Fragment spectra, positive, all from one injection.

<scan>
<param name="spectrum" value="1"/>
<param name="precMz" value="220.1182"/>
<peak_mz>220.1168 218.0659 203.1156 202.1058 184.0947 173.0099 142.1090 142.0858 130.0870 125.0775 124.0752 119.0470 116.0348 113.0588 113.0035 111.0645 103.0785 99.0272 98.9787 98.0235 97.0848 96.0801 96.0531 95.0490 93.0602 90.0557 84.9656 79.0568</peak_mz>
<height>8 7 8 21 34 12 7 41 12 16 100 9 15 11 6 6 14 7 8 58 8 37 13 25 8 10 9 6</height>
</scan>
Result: [M+H]+ of C9H17NO5, probably pantothenic acid, CC(C)(CO)C(O)C(=O)NCCC(=O)O. Class: Organooxygen compounds. RT = 174 s.
Fragment ions: 220.1168 C9H18NO5+ (precursor) | 202.1058 C9H16NO4+ loss of H2O | 142.0858 C7H12NO2+ loss of C2H6O3 | 130.0870 C6H12NO2+ loss of C3H6O3 | 124.0752 C7H10NO+ loss of C2H8O4 | 116.0348 C4H6NO3+ (*C(=O)NCCC(=O)O) | 113.0588 C6H9O2+ loss of C3H9NO3 | 98.0235 C4H4NO2+ loss of C5H14O3 | 96.0801 C6H10N+ loss of C3H8O5 | 95.0490 C6H7O+ loss of C3H11NO4 | 90.0557 C3H8NO2+ loss of C6H10O3
Structure candidates for C9H17NO5 [M+H]+, most likely first: pantothenic acid, CC(C)(CO)C(O)C(=O)NCCC(=O)O (0.88) | other (0.12)

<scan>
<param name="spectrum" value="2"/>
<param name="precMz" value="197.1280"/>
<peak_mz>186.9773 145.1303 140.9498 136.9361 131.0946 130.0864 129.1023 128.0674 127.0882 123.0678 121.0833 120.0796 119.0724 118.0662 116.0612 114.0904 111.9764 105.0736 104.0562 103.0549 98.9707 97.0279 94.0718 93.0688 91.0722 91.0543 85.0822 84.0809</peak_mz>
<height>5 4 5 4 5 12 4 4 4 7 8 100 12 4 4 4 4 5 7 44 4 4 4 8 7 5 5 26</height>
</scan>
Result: Tentatively Methyl l-phenylalaninate, COC(=O)C(N)Cc1ccccc1 or a related isomer (C10H13NO2, [M+NH4]+). RT = 158 s.
Fragment ions: 130.0864 C6H12NO2+ loss of C4H5N | 120.0796 C8H10N+ loss of C2H7NO2 | 119.0724 C8H9N+• | 118.0662 C8H8N+ loss of C2H9NO2 | 114.0904 C6H12NO+ loss of C4H5NO | 103.0549 C8H7+ loss of C2H10N2O2 | 93.0688 C7H9+ loss of C3H8N2O2 | 91.0543 C7H7+ loss of C3H10N2O2 | 84.0809 C5H10N+ loss of C5H7NO2
Structure candidates for C10H13NO2 [M+NH4]+, most likely first: Methyl l-phenylalaninate, COC(=O)C(N)Cc1ccccc1 (0.41) | N-(2-hydroxy-2-phenylethyl)acetamide, CC(=O)NCC(O)c1ccccc1 (0.04) | other (0.55)

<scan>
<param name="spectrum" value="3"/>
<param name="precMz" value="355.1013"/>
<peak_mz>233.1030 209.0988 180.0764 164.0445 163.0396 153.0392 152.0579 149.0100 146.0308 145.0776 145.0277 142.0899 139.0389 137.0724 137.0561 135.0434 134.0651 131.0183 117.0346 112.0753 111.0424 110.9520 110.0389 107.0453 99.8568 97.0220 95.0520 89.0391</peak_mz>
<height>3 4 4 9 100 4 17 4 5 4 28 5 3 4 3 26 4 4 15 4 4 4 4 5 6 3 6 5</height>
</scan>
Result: Ion C16H19O9+, likely [M+H]+ of C16H18O9; structure open. RT = 150 s.
Fragment ions: 163.0396 C9H7O3+ loss of C7H12O6 | 145.0277 C9H5O2+ | 135.0434 C8H7O2+ | 117.0346 C8H5O+ | 89.0391 C7H5+

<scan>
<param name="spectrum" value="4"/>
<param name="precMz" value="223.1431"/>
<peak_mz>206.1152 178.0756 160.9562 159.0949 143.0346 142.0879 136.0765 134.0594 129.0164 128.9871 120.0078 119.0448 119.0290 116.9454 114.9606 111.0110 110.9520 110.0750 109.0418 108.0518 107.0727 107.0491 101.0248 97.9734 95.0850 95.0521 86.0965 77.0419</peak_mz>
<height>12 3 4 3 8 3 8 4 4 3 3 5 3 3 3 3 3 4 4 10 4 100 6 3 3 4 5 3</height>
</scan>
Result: Best ion formula, uncertain: C12H19N2O2+. RT = 99 s.
Fragment ions: 136.0765 C8H10NO+ loss of C4H9NO | 107.0491 C7H7O+ loss of C5H12N2O | 86.0965 C5H12N+ loss of C7H7NO2

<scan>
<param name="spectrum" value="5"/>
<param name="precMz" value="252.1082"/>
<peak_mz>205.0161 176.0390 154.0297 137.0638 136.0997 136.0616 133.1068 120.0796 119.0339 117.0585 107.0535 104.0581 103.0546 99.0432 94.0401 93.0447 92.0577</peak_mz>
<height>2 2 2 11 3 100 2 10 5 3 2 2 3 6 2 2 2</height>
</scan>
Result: Likely Deoxyadenosine, Nc1ncnc2c1ncn2C1CC(O)C(CO)O1 or a close isomer (C10H13N5O3, [M+H]+). RT = 84 s.
Fragment ions: 136.0616 C5H6N5+ loss of C5H8O3 | 120.0796 C8H10N+ loss of C2H4N4O3 | 119.0339 C5H3N4+ loss of C5H11NO3 | 99.0432 C5H7O2+ loss of C5H7N5O
Structure candidates for C10H13N5O3 [M+H]+, most likely first: Deoxyadenosine, Nc1ncnc2c1ncn2C1CC(O)C(CO)O1 (0.20) | 5'-deoxyadenosine, CC1OC(n2cnc3c(N)ncnc32)C(O)C1O (0.06) | cordycepin, Nc1ncnc2c1ncn2C1OC(CO)CC1O (0.06) | 5-(2-aminopurin-9-yl)-2-(hydroxymethyl)oxolan-3-ol, Nc1ncc2ncn(C3CC(O)C(CO)O3)c2n1 (0.04) | other (0.64)

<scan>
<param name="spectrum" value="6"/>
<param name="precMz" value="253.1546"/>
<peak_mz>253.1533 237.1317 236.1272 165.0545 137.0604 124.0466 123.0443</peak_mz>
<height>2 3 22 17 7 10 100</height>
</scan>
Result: [M+H]+ of C13H20N2O3, probably N-(4-aminobutyl)-3-(3,4-dihydroxyphenyl)propanimidic acid, NCCCCNC(=O)CCc1ccc(O)c(O)c1. Class: Phenols. RT = 115 s.
Fragment ions: 253.1533 C13H21N2O3+ (precursor) | 236.1272 C13H18NO3+ loss of NH3 | 165.0545 C9H9O3+ (*C(=O)CCc1ccc(O)c(O)c1) | 137.0604 C8H9O2+ (*CCc1ccc(O)c(O)c1) | 123.0443 C7H7O2+ (*Cc1ccc(O)c(O)c1)
Structure candidates for C13H20N2O3 [M+H]+, most likely first: N-(4-aminobutyl)-3-(3,4-dihydroxyphenyl)propanimidic acid, NCCCCNC(=O)CCc1ccc(O)c(O)c1 (0.73) | other (0.27)

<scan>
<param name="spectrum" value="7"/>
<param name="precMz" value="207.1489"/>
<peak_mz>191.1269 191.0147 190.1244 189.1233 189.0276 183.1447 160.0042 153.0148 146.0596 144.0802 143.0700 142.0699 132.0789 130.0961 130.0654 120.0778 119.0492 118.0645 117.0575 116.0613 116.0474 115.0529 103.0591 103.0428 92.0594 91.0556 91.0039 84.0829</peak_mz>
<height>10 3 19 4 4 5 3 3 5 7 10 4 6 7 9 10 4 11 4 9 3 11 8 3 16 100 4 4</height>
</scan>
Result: Best ion formula, uncertain: C12H19N2O+. The call may need more than this one scan. RT = 224 s

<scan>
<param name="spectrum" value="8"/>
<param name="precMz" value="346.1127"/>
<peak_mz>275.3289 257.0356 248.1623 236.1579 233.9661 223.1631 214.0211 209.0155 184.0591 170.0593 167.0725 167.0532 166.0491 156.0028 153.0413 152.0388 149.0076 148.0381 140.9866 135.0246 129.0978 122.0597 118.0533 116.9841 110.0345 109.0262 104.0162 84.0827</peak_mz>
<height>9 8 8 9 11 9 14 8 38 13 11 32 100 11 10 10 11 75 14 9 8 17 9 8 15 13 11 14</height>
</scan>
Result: Precursor loses C6H10O5 to 184.0591, C6H12O6 to 166.0491. No confident formula. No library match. RT = 114 s

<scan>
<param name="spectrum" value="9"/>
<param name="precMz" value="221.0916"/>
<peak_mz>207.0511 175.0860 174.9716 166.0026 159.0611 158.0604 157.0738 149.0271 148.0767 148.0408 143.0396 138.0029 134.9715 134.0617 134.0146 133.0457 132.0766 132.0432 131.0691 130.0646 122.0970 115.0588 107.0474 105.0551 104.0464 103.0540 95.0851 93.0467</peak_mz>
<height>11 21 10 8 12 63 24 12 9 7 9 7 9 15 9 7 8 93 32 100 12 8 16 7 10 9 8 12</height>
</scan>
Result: [M+H]+ of C11H12N2O3; best candidate, uncertain: Oxindolylalanine, NC(CC1C(=O)Nc2ccccc21)C(=O)O. RT = 115 s.
Fragment ions: 175.0860 C10H11N2O+ loss of CH2O2 | 158.0604 C10H8NO+ loss of CH5NO2 | 148.0767 C9H10NO+ loss of C2H3NO2 | 132.0432 C8H6NO+ loss of C3H7NO2 | 130.0646 C9H8N+ loss of C2H5NO3 | 122.0970 C8H12N+ loss of C3HNO3 | 105.0551 C4H9O3+ loss of C7H4N2 | 103.0540 C8H7+ loss of C3H6N2O3 | 95.0851 C7H11+ loss of C4H2N2O3
Structure candidates for C11H12N2O3 [M+H]+, most likely first: Oxindolylalanine, NC(CC1C(=O)Nc2ccccc21)C(=O)O (0.65) | 2-amino-3-(3-hydroxyindol-3-yl)propanoic acid, NC(CC1(O)C=Nc2ccccc21)C(=O)O (0.05) | other (0.30)

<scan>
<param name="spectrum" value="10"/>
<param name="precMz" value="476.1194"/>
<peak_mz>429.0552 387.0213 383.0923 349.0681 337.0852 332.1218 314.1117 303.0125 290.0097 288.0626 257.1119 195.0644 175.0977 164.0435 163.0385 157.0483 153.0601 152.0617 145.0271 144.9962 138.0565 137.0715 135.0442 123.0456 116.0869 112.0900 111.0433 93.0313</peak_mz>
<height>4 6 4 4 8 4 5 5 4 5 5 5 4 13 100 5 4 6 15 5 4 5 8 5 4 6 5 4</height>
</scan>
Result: Best ion formula, uncertain: C19H26NO11S+. A better scan would help confirm this. RT = 134 s.
Fragment ions: 195.0644 C10H11O4+ | 163.0385 C9H7O3+ | 157.0483 C7H9O4+ | 145.0271 C9H5O2+ | 144.9962 C5H5O3S+ | 135.0442 C8H7O2+ | 111.0433 C6H7O2+

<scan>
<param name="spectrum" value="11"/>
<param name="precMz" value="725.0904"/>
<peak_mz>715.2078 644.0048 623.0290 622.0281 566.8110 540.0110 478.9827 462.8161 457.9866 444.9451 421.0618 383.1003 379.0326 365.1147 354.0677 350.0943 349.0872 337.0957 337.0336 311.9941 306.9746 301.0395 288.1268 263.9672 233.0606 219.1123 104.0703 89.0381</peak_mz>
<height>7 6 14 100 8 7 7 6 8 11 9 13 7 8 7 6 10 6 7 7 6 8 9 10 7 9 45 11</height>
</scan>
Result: Fragments with one fitting formula: 104.0703 C4H10NO2+, 89.0381 C7H5+. No confident formula. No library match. RT = 129 s

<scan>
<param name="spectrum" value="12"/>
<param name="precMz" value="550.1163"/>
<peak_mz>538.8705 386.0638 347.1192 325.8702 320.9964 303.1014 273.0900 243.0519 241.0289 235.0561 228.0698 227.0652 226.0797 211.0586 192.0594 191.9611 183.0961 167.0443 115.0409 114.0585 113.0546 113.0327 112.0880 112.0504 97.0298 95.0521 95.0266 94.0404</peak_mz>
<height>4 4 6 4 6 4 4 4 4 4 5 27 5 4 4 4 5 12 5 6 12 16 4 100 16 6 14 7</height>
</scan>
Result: Best ion formula, uncertain: C18H25N5O13P+. RT = 198 s.
Fragment ions: 227.0652 C9H11N2O5+ | 167.0443 C7H7N2O3+ | 112.0504 C4H6N3O+
Structure candidates for C18H24N5O13P [M+H]+, most likely first: Nc1ccn(C2OC(CO)C(OP(=O)(O)OCC3OC(n4ccc(=O)[nH]c4=O)C(O)C3O)C2O)c(=O)n1 (0.32) | Nc1ccn(C2OC(COP(=O)(O)OC3C(CO)OC(n4ccc(=O)[nH]c4=O)C3O)C(O)C2O)c(=O)n1 (0.06) | Nc1ccn(C2OC(COP(=O)(O)OC3C(O)C(CO)OC3n3ccc(=O)[nH]c3=O)C(O)C2O)c(=O)n1 (0.06) | Nc1ccn(C2OC(CO)C(C(OP(=O)(O)O)C3OC(n4ccc(=O)[nH]c4=O)C(O)C3O)C2O)c(=O)n1 (0.04) | Nc1ccn(C2OC(CO)C(OP(=O)(O)C(O)C3OC(n4ccc(=O)[nH]c4=O)C(O)C3O)C2O)c(=O)n1 (0.04) | other (0.48)

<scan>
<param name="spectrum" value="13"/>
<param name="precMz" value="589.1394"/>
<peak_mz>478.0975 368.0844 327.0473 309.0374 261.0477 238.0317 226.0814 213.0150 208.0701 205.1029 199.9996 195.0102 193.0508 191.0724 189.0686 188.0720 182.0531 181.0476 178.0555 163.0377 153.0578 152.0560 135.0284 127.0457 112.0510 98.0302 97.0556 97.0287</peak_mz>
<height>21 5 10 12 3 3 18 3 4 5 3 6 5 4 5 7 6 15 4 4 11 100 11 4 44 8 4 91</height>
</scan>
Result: Tentatively Nc1ccn(C2OC(COP(=O)(O)OC3C(CO)OC(n4cnc5c(=O)[nH]c(N)nc54)C3O)C(O)C2O)c(=O)n1 or a related isomer (C19H25N8O12P, [M+H]+). RT = 206 s.
Fragment ions: 135.0284 C4H7O5+ | 97.0287 C5H5O2+
Structure candidates for C19H25N8O12P [M+H]+, most likely first: Nc1ccn(C2OC(COP(=O)(O)OC3C(CO)OC(n4cnc5c(=O)[nH]c(N)nc54)C3O)C(O)C2O)c(=O)n1 (0.14) | N=c1ccn(C2OC(CO)C(O)C2OP(=O)(O)OCC2OC(n3cnc4c(O)nc(=N)[nH]c43)C(O)C2O)c(O)n1 (0.12) | Nc1ccn(C2OC(CO)C(OP(=O)(O)OCC3OC(n4cnc5c(=O)[nH]c(N)nc54)C(O)C3O)C2O)c(=O)n1 (0.06) | other (0.68)

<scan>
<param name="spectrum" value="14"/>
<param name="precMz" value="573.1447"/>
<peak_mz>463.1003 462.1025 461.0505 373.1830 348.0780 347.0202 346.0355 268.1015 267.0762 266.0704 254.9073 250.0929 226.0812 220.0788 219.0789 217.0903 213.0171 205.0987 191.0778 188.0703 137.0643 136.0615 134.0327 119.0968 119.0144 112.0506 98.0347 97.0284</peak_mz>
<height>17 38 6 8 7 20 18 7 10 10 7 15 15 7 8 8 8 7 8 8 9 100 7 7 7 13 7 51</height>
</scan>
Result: Tentatively Nc1ccn(C2OC(COP(=O)(O)OCC3OC(n4cnc5c(N)ncnc54)C(O)C3O)C(O)C2O)c(=O)n1 or a related isomer (C19H25N8O11P, [M+H]+). RT = 216 s.
Fragment ions: 205.0987 C9H18O3P+ | 112.0506 C4H6N3O+ | 97.0284 C5H5O2+
Structure candidates for C19H25N8O11P [M+H]+, most likely first: Nc1ccn(C2OC(COP(=O)(O)OC3C(CO)OC(n4cnc5c(N)ncnc54)C3O)C(O)C2O)c(=O)n1 (0.09) | Nc1ccn(C2OC(COP(=O)(O)OC3C(O)C(CO)OC3n3cnc4c(N)ncnc43)C(O)C2O)c(=O)n1 (0.08) | Nc1ccn(C2OC(CO)C(O)C2OP(=O)(O)OCC2OC(n3cnc4c(N)ncnc43)C(O)C2O)c(=O)n1 (0.07) | CpA, Nc1ccn(C2OC(CO)C(OP(=O)(O)OCC3OC(n4cnc5c(N)ncnc54)C(O)C3O)C2O)c(=O)n1 (0.06) | Nc1ccn(C2OC(COP(=O)(O)OCC3OC(n4cnc5c(N)ncnc54)C(O)C3O)C(O)C2O)c(=O)n1 (0.03) | other (0.67)

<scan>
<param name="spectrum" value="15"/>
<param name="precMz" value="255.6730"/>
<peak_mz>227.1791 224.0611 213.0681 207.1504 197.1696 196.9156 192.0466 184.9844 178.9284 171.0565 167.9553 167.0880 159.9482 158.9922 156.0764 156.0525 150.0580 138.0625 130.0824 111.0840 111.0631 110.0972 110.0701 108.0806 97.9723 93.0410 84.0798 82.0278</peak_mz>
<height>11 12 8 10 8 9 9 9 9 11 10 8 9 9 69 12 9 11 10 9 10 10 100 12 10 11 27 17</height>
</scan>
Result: No confident formula. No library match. RT = 195 s

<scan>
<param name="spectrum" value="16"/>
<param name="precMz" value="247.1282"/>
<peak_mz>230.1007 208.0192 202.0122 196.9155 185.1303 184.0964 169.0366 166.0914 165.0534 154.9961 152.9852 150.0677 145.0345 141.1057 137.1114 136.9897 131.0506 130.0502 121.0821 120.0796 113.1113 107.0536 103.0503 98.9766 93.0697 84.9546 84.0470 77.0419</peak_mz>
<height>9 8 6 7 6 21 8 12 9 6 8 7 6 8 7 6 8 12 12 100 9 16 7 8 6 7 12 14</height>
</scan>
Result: Best ion formula, uncertain: C10H19N2O5+. Class: Carboxylic acids and derivatives. RT = 85 s.
Fragment ions: 230.1007 C10H16NO5+ loss of NH3 | 184.0964 C9H14NO3+ loss of CH5NO2 | 165.0534 C9H9O3+ loss of CH10N2O2 | 130.0502 C5H8NO3+ loss of C5H11NO2 | 120.0796 C8H10N+ loss of C2H9NO5 | 103.0503 C3H7N2O2+ loss of C7H12O3 | 93.0697 C7H9+ loss of C3H10N2O5

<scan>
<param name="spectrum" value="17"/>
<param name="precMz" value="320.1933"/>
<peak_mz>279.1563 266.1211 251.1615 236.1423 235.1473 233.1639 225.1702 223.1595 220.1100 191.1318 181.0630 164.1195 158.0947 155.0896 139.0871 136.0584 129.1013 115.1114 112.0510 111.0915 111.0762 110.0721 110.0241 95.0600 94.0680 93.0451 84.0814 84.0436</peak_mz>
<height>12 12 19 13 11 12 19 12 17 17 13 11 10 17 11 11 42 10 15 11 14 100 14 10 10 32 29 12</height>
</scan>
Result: Fragments with one fitting formula: 139.0871 C7H11N2O+, 111.0915 C6H11N2+, 110.0241 C5H4NO2+, 95.0600 C5H7N2+, 84.0814 C5H10N+. Often a marker: 84.0814 (lysine or pipecolate immonium); isomers are possible. No confident formula. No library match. RT = 222 s

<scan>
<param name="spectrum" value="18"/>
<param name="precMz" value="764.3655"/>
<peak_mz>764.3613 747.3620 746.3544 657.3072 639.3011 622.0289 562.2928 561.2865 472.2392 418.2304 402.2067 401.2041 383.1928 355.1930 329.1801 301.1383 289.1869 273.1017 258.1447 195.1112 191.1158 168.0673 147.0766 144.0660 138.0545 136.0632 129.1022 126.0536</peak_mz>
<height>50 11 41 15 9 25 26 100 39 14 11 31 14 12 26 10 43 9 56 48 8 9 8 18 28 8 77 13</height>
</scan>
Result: Tentatively CC(=O)NC1C(O)OC(CO)C(O)C1OC(C)C(=O)NC(C)C(=O)NC(CCC(=O)NC(CCCCN)C(=O)NC(C)C(=O)NC(C)C(=O)O)C(=O)O or a related isomer (C31H53N7O15, [M+H]+). Class: Polypeptides. RT = 217 s.
Fragment ions: 764.3613 C31H54N7O15+ (precursor) | 747.3620 C31H53N7O14+• | 746.3544 C31H52N7O14+ loss of H2O | 657.3072 C28H45N6O12+ loss of C3H9NO3 | 289.1869 C12H25N4O4+ | 147.0766 C5H11N2O3+ | 144.0660 C6H10NO3+ | 138.0545 C7H8NO2+
Structure candidates for C31H53N7O15 [M+H]+, most likely first: CC(=O)NC1C(O)OC(CO)C(O)C1OC(C)C(=O)NC(C)C(=O)NC(CCC(=O)NC(CCCCN)C(=O)NC(C)C(=O)NC(C)C(=O)O)C(=O)O (0.42) | other (0.58)

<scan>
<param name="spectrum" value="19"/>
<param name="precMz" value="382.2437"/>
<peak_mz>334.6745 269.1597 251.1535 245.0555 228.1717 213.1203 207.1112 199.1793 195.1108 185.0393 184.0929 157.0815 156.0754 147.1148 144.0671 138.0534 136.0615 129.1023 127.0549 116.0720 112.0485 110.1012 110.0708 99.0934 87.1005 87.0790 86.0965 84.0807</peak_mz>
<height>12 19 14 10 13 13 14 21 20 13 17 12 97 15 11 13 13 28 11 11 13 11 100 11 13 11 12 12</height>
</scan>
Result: Fragments with one fitting formula: 127.0549 C10H7+, 86.0965 C5H12N+, 84.0807 C5H10N+. No confident formula. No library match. RT = 222 s

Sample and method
Source: Solanum tuberosum
Acquired on: maXis Impact
This injection: treatment: Microwaved; strain: All Blue; method: C18 reversed-phase, positive polarity, maXis Impact; material: potato tuber; flesh color: Purple
Data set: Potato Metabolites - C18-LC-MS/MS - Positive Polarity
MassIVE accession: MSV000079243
